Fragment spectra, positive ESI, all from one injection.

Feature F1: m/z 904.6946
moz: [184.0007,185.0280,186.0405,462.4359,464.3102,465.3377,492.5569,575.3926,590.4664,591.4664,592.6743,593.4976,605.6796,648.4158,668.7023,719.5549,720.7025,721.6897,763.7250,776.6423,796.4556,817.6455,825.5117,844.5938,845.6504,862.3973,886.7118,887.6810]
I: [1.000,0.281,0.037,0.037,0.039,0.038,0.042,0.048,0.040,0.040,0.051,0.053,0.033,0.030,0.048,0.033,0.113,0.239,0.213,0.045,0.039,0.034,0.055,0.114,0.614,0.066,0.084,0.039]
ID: Tentative composition C50H97NO10P+. What was isolated is the M+2 isotope of that ion. Retention time: 64.3 min.

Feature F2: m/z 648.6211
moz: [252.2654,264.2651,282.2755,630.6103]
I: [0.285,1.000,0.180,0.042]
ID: Reads as inorganic or metal-containing ion. This scan alone may not settle the call. Retention time: 64.9 min.

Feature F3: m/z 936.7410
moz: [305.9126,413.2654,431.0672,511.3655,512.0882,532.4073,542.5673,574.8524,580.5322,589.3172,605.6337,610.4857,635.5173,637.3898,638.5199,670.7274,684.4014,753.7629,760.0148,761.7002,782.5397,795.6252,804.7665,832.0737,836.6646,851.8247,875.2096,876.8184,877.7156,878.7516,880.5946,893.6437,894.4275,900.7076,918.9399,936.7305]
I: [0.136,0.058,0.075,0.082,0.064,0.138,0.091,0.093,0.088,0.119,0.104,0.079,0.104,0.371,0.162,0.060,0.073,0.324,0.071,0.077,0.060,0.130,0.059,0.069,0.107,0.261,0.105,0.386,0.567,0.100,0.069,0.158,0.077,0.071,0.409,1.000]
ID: Tentative composition C55H103NO8P+. This scan alone may not settle the call. Retention time: 65.0 min.

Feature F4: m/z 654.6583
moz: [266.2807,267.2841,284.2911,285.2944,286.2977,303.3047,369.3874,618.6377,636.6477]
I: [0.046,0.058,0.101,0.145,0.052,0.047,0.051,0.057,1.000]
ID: Precursor loses H2O to 636.6477. Ranked ion formulas (unconfirmed): C45H84NO+, score 0.32. Retention time: 66.2 min.

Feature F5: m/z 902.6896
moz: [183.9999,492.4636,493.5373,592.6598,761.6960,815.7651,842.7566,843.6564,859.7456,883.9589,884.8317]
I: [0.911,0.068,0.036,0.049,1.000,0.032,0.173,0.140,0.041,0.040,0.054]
ann: ["C3H7NO6P+",null,null,null,"C49H94O3P+ (loss of CH3NO7)",null,null,null,null,null,null]
ID: A weak lead: PS 44:1, C50H96NO10P, [M+H]+. This scan alone may not settle the call. Retention time: 64.1 min.

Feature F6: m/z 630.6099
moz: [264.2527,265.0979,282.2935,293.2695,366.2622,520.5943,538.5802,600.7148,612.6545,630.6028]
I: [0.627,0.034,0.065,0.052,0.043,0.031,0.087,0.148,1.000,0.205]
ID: Reads as inorganic or metal-containing ion. This scan alone may not settle the call. Retention time: 63.8 min.

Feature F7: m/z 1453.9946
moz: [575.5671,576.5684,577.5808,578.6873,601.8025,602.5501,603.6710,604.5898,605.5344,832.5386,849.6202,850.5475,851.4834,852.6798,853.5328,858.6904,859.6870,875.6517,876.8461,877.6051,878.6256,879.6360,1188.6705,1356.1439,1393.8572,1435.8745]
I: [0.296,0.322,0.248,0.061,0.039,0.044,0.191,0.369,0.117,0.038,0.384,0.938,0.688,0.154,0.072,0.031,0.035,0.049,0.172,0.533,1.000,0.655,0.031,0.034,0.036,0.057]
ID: Tentative composition C79H146NaO17P2+. What was isolated is the M+2 isotope of that ion. Retention time: 66.5 min.

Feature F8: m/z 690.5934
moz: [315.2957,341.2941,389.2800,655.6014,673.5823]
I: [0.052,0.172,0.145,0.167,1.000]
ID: Reads as inorganic or metal-containing ion. Retention time: 63.4 min.

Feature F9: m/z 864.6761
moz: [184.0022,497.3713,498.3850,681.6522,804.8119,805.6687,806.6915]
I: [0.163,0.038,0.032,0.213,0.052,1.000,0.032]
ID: Tentative composition C51H93NO7P+. What was isolated is the M+2 isotope of that ion. Retention time: 64.0 min.

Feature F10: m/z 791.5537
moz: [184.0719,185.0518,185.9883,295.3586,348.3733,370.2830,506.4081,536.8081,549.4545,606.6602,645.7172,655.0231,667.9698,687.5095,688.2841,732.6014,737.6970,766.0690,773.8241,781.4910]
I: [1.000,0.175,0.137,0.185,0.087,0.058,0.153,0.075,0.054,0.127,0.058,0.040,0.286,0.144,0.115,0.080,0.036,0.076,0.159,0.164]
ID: Tentative composition C41H80N2O10P+. Retention time: 62.6 min.

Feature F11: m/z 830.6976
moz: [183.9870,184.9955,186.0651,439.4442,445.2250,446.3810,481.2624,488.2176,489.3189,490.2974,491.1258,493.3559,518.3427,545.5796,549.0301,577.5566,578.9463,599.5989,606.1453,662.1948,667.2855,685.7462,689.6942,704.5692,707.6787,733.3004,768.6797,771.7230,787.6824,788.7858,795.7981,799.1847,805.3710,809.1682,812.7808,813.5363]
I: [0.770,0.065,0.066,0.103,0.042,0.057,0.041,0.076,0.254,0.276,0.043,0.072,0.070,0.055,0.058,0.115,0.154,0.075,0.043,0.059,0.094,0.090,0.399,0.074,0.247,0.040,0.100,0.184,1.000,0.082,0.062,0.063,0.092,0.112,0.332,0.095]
ann: [null,null,null,null,null,null,null,null,null,null,null,null,null,null,null,"C38H73O3+",null,"C38H79O4+",null,null,null,null,null,null,null,null,null,null,null,null,null,null,null,null,null,null]
ID: A weak lead: PC O-40:1, C48H96NO7P, [M+H]+. This scan alone may not settle the call. Retention time: 63.7 min.

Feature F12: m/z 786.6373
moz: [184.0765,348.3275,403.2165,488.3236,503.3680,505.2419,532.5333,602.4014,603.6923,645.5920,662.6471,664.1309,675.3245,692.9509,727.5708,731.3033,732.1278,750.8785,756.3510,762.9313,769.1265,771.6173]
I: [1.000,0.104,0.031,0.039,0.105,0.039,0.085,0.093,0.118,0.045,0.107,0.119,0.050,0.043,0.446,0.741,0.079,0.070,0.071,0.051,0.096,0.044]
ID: Tentative composition C45H89NO7P+. Retention time: 63.3 min.

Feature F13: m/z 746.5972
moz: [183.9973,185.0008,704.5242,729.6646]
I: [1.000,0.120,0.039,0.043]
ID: Tentative composition C42H83NO7P+. What was isolated is the M+2 isotope of that ion. Retention time: 66.1 min.

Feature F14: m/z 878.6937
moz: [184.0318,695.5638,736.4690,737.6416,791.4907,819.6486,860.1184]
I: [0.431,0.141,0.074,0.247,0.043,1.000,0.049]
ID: A weak lead: PC O-44:6, C52H94NO7P, [M+H]+. What was isolated is the M+2 isotope of that ion. Retention time: 64.1 min.

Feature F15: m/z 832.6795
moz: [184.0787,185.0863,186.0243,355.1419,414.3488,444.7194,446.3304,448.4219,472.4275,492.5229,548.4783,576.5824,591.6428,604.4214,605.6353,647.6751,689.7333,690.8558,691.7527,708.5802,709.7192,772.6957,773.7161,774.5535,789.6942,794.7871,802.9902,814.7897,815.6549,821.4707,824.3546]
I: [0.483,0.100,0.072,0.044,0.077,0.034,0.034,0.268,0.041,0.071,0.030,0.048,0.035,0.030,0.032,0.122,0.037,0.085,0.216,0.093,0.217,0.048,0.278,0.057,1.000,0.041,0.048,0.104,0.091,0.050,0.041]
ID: Tentative composition C47H95NO8P+. Much of the strong signal is not assigned to this ion. Retention time: 64.4 min.

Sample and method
Organism or sample type: Homo sapiens
Acquired on: LTQ Orbitrap Velos
Treatment: mock infection
Material: cultured lung cells, lipid extract
Method: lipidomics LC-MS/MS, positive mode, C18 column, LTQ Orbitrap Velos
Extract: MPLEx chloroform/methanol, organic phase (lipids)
Time: 7 h
Strain: Calu-3
Title: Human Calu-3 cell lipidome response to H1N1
Tags: omics, lipidomics, H7N9
